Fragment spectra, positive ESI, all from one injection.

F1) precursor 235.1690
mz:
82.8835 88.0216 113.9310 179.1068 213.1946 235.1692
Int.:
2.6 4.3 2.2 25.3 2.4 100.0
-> Likely formula C15H22O2 ([M+H]+, ion C15H23O2+). Retention time: 0.1 min.
Peak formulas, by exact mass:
- 235.1692: precursor
- 179.1068: C11H15O2+ loss of C4H8

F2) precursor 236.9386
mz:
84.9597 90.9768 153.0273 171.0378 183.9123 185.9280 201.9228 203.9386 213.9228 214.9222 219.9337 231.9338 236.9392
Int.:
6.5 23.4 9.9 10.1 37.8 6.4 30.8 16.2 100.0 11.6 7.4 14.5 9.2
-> Likely inorganic or metal-containing ion. Retention time: 0.2 min.

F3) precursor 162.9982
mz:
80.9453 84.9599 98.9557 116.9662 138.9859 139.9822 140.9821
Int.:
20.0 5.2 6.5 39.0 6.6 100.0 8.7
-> Likely inorganic or metal-containing ion. Retention time: 0.2 min.

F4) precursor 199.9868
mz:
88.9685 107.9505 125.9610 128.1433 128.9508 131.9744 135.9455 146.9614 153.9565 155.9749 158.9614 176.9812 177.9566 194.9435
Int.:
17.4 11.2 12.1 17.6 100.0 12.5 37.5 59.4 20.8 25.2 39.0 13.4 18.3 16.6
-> Likely inorganic or metal-containing ion. Retention time: 0.2 min.

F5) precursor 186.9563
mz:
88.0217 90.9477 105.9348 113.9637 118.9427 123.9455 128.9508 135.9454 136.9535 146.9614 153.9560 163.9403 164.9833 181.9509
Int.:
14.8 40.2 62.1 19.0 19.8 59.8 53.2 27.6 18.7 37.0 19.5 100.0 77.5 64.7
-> Likely inorganic or metal-containing ion. Retention time: 0.2 min.

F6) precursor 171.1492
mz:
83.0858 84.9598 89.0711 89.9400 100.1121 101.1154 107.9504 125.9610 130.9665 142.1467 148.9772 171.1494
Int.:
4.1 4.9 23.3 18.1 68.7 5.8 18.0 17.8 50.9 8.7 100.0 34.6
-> Likely formula C9H18N2O ([M+H]+, ion C9H19N2O+). Some main peaks are unassigned, so the spectrum may be mixed. Retention time: 0.1 min.

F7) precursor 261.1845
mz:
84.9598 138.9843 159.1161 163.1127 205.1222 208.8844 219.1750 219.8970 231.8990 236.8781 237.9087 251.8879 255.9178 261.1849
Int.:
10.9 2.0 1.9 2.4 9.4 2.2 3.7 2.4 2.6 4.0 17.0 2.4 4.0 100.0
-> Ion formula C17H25O2+; adduct and structure open. This scan alone may not settle the call. Retention time: 0.1 min.

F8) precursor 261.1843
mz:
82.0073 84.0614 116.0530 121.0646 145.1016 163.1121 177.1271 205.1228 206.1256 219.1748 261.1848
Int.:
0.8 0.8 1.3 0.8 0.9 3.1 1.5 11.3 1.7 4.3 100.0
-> Likely formula C17H24O2 ([M+H]+, ion C17H25O2+). Retention time: 0.0 min.
Peak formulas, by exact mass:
- 261.1848: precursor
- 219.1748: C15H23O+ loss of C2H2O
- 205.1228: C13H17O2+ loss of C4H8
- 177.1271: C12H17O+ loss of C5H8O
- 163.1121: C11H15O+ loss of C6H10O
- 145.1016: C11H13+
- 121.0646: C8H9O+
Candidates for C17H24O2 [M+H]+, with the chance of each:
- CC(=O)c1cc(C(C)(C)C)c(C=O)c(C(C)(C)C)c1 (in silico) 0.08
- CC(=O)c1cc(C(C)(C)C)c2c(c1)C(C)(C)C(C)O2 0.04
- other 0.88

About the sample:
Instrument: Q Exactive
This injection: run type: blank
Data set: ONR MouseStudy
Accession: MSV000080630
